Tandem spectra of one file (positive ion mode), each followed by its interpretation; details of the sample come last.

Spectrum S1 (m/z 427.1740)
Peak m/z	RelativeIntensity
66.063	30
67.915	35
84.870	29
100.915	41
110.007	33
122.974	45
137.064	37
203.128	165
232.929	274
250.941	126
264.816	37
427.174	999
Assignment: Ion formula C22H28NaO7+; adduct and structure open. This ion alone may not settle the call. Observed at 232 s.

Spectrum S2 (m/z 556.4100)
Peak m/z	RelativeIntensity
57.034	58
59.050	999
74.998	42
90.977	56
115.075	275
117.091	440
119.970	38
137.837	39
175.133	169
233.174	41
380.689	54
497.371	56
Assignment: Low-mass fragments fit 117.091 C6H13O2+, 115.075 C6H11O2+, 59.050 C3H7O+, 57.034 C3H5O+. Observed at 264 s.

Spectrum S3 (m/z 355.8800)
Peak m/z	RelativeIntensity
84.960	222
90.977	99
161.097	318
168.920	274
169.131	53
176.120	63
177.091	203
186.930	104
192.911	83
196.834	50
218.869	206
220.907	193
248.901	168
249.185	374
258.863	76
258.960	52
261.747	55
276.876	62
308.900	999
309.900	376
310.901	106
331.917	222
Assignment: Reads as inorganic or metal-containing ion. Observed at 470 s.

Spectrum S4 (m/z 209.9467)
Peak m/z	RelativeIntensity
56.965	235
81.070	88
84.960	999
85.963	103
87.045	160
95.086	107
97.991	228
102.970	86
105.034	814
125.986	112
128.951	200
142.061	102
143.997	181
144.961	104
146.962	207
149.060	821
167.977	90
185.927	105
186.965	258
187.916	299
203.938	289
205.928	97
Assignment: Not annotated. Observed at 483 s.

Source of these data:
Instrument: Q Exactive
Material: water
Run type: medium control
Data set: ONR RatStudy
MassIVE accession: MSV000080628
